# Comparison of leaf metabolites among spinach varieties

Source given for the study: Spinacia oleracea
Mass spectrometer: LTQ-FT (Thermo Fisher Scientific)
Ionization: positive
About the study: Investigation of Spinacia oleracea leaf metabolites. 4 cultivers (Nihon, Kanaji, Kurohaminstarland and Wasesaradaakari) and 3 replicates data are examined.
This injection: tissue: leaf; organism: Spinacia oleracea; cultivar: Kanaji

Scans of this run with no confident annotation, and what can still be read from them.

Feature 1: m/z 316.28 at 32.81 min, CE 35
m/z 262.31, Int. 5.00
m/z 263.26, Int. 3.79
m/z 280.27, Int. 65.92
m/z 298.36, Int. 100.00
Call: Best ion formula, uncertain: C18H38NO3+. This spectrum alone may not be enough to confirm it.

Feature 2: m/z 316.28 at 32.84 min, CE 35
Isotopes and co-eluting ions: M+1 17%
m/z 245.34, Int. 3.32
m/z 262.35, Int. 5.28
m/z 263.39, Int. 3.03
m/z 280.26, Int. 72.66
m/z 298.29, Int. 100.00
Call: Best ion formula, uncertain: C18H38NO3+. This spectrum alone may not be enough to confirm it.

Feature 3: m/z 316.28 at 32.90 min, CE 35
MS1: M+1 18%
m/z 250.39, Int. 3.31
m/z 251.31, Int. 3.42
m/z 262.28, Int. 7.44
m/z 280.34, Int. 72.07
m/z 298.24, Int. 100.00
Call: Best ion formula, uncertain: C18H38NO3+. This spectrum alone may not be enough to confirm it.

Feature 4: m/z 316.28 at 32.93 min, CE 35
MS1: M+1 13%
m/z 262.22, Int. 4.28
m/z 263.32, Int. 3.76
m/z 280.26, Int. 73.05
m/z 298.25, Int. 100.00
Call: Best ion formula, uncertain: C18H38NO3+. This spectrum alone may not be enough to confirm it.

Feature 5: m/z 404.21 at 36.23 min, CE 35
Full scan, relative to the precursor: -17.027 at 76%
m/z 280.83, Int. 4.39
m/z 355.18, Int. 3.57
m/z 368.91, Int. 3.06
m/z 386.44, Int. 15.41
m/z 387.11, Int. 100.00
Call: Best ion formula, uncertain: C22H30NO6+. This spectrum alone may not be enough to confirm it.

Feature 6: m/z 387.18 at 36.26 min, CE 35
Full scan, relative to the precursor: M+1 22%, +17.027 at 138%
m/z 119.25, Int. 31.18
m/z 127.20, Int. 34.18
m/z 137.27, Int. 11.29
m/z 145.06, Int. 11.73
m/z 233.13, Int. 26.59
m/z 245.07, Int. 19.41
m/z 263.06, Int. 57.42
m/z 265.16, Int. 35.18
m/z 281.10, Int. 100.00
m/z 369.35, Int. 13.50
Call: Best ion formula, uncertain: C22H27O6+. This spectrum alone may not be enough to confirm it.

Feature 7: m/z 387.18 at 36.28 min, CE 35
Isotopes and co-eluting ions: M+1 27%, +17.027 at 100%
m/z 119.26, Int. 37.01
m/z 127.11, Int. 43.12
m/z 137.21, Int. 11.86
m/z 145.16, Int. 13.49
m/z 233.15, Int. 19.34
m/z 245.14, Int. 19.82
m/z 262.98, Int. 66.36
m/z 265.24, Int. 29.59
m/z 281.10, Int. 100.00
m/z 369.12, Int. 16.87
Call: Best ion formula, uncertain: C22H27O6+. This spectrum alone may not be enough to confirm it.
Candidates for C22H26O6 [M+H]+, with the chance of each: Cc1ccc(C2OC3COC(c4ccc(C)cc4)OC3C(C(O)CO)O2)cc1 7%; Cc1ccc(COC2OC3COC(c4ccc(C)cc4)OC3C(O)C2O)cc1 3%; none of these 90%

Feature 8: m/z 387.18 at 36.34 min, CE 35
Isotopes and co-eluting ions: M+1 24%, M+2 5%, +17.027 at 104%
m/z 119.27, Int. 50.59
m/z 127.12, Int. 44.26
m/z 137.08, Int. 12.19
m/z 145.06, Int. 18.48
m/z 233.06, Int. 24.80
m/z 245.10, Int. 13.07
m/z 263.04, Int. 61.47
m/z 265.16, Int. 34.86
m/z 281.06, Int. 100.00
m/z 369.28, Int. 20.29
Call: Best ion formula, uncertain: C22H27O6+. This spectrum alone may not be enough to confirm it.

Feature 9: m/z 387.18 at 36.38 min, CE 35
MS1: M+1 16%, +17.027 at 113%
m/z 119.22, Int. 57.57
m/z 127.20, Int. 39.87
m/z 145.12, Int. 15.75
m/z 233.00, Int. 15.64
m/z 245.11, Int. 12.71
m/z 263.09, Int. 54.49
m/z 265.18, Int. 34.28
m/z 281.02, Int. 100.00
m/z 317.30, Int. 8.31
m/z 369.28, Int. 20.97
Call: Best ion formula, uncertain: C22H27O6+. This spectrum alone may not be enough to confirm it.

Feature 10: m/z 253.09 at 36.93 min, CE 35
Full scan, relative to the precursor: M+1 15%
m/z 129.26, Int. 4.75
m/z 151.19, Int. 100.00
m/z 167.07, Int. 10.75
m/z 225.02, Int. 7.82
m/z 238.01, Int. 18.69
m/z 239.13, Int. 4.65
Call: Best ion formula, uncertain: C16H13O3+. This spectrum alone may not be enough to confirm it.

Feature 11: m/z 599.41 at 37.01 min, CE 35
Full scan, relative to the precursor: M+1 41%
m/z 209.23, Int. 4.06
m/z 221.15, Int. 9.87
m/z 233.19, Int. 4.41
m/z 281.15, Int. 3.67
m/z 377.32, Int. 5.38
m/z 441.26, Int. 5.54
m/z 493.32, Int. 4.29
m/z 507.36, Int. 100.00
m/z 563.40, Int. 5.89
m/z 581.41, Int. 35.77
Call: Best ion formula, uncertain: C40H55O4+. This spectrum alone may not be enough to confirm it.

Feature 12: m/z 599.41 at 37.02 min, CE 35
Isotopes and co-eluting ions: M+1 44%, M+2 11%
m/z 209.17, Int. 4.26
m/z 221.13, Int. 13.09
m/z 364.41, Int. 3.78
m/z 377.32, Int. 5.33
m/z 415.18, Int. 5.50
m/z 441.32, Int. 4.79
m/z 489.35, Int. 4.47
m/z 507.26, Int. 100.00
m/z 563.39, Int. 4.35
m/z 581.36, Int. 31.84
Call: Best ion formula, uncertain: C40H55O4+. This spectrum alone may not be enough to confirm it.

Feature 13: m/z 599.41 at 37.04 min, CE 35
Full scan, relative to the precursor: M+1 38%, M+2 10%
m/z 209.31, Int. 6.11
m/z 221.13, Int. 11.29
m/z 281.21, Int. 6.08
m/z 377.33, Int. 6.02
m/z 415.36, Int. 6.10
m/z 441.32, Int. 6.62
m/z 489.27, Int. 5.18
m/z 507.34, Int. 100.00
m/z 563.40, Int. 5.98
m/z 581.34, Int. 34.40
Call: Best ion formula, uncertain: C40H55O4+. This spectrum alone may not be enough to confirm it.

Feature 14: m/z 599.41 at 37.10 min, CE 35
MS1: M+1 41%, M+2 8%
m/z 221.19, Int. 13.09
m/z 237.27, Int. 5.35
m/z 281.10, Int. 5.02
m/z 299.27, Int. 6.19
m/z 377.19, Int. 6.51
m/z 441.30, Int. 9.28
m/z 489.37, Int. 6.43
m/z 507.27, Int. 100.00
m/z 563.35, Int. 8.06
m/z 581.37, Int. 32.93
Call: Best ion formula, uncertain: C40H55O4+. This spectrum alone may not be enough to confirm it.

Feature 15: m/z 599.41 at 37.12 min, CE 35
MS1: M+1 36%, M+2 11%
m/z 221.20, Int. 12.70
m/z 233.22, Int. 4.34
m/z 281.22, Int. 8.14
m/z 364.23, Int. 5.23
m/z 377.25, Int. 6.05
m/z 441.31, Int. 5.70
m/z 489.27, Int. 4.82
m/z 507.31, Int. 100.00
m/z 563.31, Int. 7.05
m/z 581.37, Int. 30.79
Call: Best ion formula, uncertain: C40H55O4+. This spectrum alone may not be enough to confirm it.

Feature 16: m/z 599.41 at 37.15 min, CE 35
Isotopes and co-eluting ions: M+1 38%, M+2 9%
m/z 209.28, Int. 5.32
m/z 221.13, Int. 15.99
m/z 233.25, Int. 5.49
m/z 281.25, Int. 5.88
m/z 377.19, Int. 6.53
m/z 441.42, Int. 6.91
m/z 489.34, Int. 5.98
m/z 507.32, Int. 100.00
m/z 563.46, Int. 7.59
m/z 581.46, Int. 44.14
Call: Best ion formula, uncertain: C40H55O4+. This spectrum alone may not be enough to confirm it.

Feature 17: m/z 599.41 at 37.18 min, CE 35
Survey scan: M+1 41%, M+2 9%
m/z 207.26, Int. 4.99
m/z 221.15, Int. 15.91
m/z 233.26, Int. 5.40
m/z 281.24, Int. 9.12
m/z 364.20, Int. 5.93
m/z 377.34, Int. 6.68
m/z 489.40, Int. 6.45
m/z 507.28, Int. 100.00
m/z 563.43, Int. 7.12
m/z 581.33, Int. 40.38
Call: Best ion formula, uncertain: C40H55O4+. This spectrum alone may not be enough to confirm it.

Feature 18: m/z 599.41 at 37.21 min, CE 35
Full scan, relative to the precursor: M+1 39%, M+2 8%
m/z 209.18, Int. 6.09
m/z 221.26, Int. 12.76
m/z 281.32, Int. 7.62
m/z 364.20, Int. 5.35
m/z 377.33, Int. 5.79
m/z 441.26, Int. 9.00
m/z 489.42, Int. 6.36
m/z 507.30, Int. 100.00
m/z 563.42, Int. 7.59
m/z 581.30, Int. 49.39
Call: Best ion formula, uncertain: C40H55O4+. This spectrum alone may not be enough to confirm it.

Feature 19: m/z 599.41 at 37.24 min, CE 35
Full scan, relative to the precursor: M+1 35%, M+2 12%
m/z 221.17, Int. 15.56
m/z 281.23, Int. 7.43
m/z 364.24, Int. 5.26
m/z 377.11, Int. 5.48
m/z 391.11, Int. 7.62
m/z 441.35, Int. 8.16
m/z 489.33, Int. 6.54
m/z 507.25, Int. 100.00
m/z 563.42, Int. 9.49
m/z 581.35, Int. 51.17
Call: Best ion formula, uncertain: C40H55O4+. This spectrum alone may not be enough to confirm it.

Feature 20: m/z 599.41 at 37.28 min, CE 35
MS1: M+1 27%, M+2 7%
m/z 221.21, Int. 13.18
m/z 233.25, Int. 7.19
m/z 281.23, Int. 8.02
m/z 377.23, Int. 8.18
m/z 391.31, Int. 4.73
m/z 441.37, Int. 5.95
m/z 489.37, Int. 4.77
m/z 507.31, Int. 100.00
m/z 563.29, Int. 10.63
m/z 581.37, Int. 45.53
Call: Best ion formula, uncertain: C40H55O4+. This spectrum alone may not be enough to confirm it.

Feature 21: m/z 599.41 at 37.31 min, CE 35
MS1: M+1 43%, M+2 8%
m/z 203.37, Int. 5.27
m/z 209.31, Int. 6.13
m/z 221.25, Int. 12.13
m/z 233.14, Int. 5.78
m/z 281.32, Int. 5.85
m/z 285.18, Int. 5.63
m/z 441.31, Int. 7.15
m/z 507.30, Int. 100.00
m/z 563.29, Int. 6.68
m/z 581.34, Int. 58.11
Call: Best ion formula, uncertain: C40H55O4+. This spectrum alone may not be enough to confirm it.

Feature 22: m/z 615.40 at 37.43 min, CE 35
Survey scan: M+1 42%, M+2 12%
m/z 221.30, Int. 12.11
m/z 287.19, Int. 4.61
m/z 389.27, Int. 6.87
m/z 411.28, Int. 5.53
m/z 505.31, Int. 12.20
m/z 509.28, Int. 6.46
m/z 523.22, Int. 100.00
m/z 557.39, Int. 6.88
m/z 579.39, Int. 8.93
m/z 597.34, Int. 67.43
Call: Best ion formula, uncertain: C40H55O5+. This spectrum alone may not be enough to confirm it.

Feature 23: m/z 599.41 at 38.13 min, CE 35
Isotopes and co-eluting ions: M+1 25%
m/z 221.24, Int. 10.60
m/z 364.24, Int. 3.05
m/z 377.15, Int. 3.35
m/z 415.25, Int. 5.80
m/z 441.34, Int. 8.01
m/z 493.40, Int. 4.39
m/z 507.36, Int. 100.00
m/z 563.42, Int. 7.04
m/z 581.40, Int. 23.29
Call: Best ion formula, uncertain: C40H55O4+. This spectrum alone may not be enough to confirm it.

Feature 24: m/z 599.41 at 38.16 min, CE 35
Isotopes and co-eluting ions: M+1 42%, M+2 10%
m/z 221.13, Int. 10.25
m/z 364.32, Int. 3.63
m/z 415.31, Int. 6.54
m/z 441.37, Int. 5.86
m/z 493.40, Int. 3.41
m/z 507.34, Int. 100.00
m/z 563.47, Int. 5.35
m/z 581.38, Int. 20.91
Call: Best ion formula, uncertain: C40H55O4+. This spectrum alone may not be enough to confirm it.

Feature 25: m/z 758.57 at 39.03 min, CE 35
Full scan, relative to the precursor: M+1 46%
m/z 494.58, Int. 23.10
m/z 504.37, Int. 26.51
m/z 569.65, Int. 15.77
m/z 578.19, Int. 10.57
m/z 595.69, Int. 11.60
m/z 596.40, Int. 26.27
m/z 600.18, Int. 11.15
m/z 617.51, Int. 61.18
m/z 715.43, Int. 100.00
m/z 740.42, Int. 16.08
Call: Best ion formula, uncertain: C42H81NO8P+. This spectrum alone may not be enough to confirm it.

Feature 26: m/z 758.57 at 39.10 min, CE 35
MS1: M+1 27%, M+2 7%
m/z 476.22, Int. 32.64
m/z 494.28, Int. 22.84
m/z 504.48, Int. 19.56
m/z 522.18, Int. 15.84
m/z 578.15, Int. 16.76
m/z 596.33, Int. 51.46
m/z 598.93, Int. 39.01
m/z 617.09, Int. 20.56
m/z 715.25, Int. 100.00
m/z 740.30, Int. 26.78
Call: Best ion formula, uncertain: C42H81NO8P+. This spectrum alone may not be enough to confirm it.

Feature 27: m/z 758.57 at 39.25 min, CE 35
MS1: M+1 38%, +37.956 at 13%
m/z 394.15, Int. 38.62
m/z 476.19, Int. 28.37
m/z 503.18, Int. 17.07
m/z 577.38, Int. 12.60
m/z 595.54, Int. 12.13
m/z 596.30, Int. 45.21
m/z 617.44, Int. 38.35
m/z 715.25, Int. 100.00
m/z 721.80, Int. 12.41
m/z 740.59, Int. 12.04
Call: Best ion formula, uncertain: C42H81NO8P+. This spectrum alone may not be enough to confirm it.

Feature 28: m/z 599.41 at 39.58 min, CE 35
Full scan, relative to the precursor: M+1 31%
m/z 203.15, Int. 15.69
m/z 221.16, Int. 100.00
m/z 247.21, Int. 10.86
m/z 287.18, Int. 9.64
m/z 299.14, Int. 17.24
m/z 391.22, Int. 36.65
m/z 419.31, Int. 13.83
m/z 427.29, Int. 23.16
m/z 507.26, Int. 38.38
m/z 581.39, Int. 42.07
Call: Best ion formula, uncertain: C40H55O4+. This spectrum alone may not be enough to confirm it.

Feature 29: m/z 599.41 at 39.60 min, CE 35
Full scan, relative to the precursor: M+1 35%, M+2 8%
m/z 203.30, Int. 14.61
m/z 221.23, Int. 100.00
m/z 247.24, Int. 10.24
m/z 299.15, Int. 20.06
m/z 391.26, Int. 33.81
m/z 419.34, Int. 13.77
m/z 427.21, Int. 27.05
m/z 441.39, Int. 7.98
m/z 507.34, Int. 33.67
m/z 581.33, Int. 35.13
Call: Best ion formula, uncertain: C40H55O4+. This spectrum alone may not be enough to confirm it.

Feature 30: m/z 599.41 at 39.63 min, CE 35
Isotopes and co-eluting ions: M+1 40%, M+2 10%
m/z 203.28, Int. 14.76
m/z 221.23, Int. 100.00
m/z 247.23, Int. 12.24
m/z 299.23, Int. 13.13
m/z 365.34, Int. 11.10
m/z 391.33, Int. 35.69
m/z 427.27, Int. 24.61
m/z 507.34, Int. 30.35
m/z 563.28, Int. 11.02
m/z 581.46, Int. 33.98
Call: Best ion formula, uncertain: C40H55O4+. This spectrum alone may not be enough to confirm it.

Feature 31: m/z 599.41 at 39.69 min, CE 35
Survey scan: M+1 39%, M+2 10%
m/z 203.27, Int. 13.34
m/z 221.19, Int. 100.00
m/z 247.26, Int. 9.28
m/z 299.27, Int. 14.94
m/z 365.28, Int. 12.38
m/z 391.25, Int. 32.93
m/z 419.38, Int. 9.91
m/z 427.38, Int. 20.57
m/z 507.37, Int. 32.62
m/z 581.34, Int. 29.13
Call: Best ion formula, uncertain: C40H55O4+. This spectrum alone may not be enough to confirm it.

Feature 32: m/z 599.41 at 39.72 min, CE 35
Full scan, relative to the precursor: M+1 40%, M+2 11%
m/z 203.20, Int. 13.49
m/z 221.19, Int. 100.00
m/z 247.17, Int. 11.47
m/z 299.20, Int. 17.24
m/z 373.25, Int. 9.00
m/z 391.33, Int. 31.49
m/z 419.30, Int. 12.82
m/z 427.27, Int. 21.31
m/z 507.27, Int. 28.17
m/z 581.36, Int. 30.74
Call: Best ion formula, uncertain: C40H55O4+. This spectrum alone may not be enough to confirm it.

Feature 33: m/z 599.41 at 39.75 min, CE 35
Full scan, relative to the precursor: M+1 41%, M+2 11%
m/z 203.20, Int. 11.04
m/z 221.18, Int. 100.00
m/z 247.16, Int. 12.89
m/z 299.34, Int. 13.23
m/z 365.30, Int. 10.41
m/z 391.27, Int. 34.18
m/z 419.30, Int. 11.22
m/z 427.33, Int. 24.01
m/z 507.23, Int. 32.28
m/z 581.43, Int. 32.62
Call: Best ion formula, uncertain: C40H55O4+. This spectrum alone may not be enough to confirm it.

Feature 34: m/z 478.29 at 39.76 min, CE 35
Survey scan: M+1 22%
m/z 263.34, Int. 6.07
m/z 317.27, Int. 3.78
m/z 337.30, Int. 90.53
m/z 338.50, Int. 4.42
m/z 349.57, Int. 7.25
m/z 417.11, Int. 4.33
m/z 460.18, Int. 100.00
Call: Best ion formula, uncertain: C23H45NO7P+. This spectrum alone may not be enough to confirm it.
